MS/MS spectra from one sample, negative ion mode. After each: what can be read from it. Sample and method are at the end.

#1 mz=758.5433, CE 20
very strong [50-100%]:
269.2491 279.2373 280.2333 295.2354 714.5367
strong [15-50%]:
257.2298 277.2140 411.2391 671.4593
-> Best ion formula, uncertain: C41H76NO11-. Much of the strong signal is not assigned to this ion. Retention 228 s.

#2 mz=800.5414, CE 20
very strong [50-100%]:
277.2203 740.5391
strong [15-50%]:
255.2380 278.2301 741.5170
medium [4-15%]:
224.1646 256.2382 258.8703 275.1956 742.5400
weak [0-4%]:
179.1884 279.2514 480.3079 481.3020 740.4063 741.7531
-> Best ion formula, uncertain: C43H79NO10P-. A better scan would help confirm this. Retention 241 s.

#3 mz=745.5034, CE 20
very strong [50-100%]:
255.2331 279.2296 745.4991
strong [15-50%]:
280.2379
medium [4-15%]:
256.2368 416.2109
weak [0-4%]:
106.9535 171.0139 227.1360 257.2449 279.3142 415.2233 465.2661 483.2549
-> Composition C40H74O10P-; not identified further. Retention 231 s.
Peak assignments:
  m/z 745.4991 C40H74O10P- (precursor)
  m/z 255.2331 C16H31O2-

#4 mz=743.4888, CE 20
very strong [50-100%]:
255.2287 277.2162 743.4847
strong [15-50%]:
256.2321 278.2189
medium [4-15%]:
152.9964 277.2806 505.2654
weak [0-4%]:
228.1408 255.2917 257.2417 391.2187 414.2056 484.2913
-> Composition C40H72O10P-; not identified further. Retention 219 s.

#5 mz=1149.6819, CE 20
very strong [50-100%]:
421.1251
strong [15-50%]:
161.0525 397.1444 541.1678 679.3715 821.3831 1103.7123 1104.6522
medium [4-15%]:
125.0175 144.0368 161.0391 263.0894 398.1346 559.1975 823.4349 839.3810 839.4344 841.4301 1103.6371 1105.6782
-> Neutral losses: CH3NO to 1104.6522, C2H6O to 1103.6371. Retention 237 s.

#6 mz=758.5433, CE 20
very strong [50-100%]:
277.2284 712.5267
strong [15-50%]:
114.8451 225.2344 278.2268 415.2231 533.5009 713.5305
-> Composition C41H76NO11-; not identified further. A better scan would help confirm this. Retention 228 s.

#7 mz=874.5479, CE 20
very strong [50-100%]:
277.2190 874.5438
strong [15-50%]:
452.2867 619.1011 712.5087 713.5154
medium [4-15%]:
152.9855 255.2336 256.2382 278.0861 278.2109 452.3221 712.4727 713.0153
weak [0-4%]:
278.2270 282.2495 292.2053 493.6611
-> Best ion formula, uncertain: C43H79F3NO13-. This ion alone may not settle the call. Retention 231 s.
Peak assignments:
  m/z 874.5438 C43H79F3NO13- (precursor)
  m/z 255.2336 C16H31O2-
  m/z 152.9855 C3H2FO6-

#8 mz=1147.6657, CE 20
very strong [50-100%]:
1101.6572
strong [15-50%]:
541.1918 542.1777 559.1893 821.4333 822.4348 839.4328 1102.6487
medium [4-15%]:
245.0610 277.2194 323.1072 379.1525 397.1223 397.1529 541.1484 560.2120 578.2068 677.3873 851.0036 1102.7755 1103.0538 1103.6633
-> Neutral losses: CH3NO to 1102.6487, CH2O2 to 1101.6572. Retention 222 s.

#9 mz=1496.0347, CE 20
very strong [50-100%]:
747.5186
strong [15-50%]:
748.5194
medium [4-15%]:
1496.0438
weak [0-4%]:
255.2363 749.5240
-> Composition C80H153O20P2-; not identified further. This ion alone may not settle the call. Much of the strong signal is not assigned to this ion. Retention 242 s.

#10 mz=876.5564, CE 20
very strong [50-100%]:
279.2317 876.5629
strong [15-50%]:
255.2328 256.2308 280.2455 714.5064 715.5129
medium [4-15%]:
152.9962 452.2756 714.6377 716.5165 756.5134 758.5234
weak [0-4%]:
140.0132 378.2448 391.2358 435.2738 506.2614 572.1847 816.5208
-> Ion C45H83NO13P-, likely [M-H]- of C45H84NO13P; structure open. Class: Glycerophospholipids. Retention 243 s.
Possible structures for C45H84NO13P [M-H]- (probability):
  0.46 CCCCCC=CCC=CCCCCCCCC(=O)OC(COC(=O)CCCCCCCCCCCCCCC)COP(=O)(O)OCCNCC1(O)OCC(O)C(O)C1O
  0.08 CCCCCC=CCC=CCCCCCCCC(=O)OC(COC(=O)CCCCCCCCCCCCCCC)COP(=O)(O)OCCNC1OC(CO)C(O)C(O)C1O
  0.46 other
Peak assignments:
  m/z 876.5629 C45H83NO13P- (precursor)
  m/z 714.5064 C39H73NO8P- loss of C6H10O5
  m/z 279.2317 C18H31O2-
  m/z 256.2308 C15H30NO2-
  m/z 255.2328 C16H31O2-
  m/z 152.9962 C3H6O5P-

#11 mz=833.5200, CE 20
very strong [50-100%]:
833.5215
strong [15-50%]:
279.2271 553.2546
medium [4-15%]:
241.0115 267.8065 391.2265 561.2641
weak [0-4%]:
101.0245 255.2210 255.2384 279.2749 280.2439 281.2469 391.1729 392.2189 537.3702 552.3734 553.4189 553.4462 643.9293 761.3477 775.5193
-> Best ion formula, uncertain: C43H78O13P-. Retention 227 s.

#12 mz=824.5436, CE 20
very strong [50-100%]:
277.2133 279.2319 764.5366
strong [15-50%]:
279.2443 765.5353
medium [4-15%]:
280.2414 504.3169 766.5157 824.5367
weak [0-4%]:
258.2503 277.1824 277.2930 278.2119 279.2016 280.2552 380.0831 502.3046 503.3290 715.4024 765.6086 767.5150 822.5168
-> Composition C45H79NO10P-; not identified further. Retention 230 s.

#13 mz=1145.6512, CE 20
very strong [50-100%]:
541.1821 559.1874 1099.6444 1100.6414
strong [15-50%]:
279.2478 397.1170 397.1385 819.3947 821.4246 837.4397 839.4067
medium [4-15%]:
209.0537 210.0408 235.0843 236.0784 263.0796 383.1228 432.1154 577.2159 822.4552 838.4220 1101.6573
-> Neutral losses: CO2 to 1101.6573, CH2O2 to 1099.6444. Retention 213 s.

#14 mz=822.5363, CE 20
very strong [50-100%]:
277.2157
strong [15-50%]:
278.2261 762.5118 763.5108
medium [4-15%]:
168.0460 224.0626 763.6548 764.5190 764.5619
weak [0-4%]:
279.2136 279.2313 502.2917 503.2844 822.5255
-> Tentatively the lipid PC 36:6 (C44H76NO8P, [M+HCOO]-). Retention 217 s.
Peak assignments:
  m/z 822.5255 C45H77NO10P- (precursor)
  m/z 764.5190 C43H75NO8P- loss of C2H2O2
  m/z 762.5118 C43H73NO8P- loss of C2H4O2
  m/z 277.2157 C18H29O2-
  m/z 168.0460 C11H6NO-

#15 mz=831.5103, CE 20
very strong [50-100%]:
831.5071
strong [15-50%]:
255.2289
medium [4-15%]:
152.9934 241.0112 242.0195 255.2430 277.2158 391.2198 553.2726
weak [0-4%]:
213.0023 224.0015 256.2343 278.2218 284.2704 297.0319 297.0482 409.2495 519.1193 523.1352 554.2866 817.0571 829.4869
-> Composition C43H76O13P-; not identified further. Retention 216 s.

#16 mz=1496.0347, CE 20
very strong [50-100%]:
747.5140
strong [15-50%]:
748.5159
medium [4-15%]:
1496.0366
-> Composition C80H153O20P2-; not identified further. This ion alone may not settle the call. Much of the strong signal is not assigned to this ion. Retention 243 s.

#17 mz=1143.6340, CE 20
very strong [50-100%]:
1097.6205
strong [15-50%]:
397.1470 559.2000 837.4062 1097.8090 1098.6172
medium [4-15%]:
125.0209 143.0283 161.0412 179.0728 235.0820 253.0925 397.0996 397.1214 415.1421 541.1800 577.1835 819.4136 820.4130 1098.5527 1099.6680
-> Neutral losses: CH3NO to 1098.6172, CH2O2 to 1097.6205. Retention 203 s.

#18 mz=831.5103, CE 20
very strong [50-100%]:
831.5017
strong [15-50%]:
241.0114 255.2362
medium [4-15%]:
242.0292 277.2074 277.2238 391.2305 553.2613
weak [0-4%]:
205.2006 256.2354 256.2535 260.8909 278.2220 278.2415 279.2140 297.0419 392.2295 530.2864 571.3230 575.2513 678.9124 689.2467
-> Best ion formula, uncertain: C43H76O13P-. Class: Glycerophospholipids. Retention 215 s.
Peak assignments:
  m/z 831.5017 C43H76O13P- (precursor)
  m/z 571.3230 C26H52O11P-
  m/z 297.0419 C16H9O6-
  m/z 279.2140 C21H27-
  m/z 241.0114 C6H10O8P-

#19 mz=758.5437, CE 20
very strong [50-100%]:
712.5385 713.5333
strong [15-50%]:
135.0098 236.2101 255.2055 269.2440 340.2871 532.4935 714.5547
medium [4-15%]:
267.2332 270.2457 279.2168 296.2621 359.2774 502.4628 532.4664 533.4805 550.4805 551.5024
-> Best ion formula, uncertain: C41H76NO11-. Retention 226 s.
Peak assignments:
  m/z 714.5547 C40H76NO9- loss of CO2
  m/z 712.5385 C40H74NO9- loss of CH2O2
  m/z 551.5024 C35H67O4-
  m/z 550.4805 C34H64NO4-
  m/z 533.4805 C31H65O6-
  m/z 502.4628 C33H60NO2-
  m/z 340.2871 C20H38NO3-
  m/z 296.2621 C18H34NO2-
  m/z 279.2168 C14H31O5-
  m/z 267.2332 C17H31O2-

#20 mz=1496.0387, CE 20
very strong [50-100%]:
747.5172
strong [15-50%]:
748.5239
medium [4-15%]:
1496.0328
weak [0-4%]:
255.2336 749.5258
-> Composition C80H153O20P2-; not identified further. This ion alone may not settle the call. Much of the strong signal is not assigned to this ion. Retention 241 s.

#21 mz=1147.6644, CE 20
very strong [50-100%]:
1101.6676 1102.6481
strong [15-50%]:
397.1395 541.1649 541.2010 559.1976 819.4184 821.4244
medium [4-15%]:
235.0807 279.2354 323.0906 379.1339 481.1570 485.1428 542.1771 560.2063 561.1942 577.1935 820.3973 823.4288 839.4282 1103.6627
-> Neutral losses: CH3NO to 1102.6481, CH2O2 to 1101.6676. Retention 224 s.

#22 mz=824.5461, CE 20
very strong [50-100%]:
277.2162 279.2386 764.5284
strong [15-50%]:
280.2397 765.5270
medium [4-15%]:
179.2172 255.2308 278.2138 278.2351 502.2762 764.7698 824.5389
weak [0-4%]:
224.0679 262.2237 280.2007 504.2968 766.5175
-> Ion C45H79NO10P-, likely [M+HCOO]- of C44H78NO8P; structure open. Retention 228 s.

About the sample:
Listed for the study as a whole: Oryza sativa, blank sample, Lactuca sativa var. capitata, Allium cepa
Acquired on: Waters Xevo G2 Q-Tof
Run details: tissue: fruit storage parenchyma(fruit flesh); organism: Cucurbita maxima
Project: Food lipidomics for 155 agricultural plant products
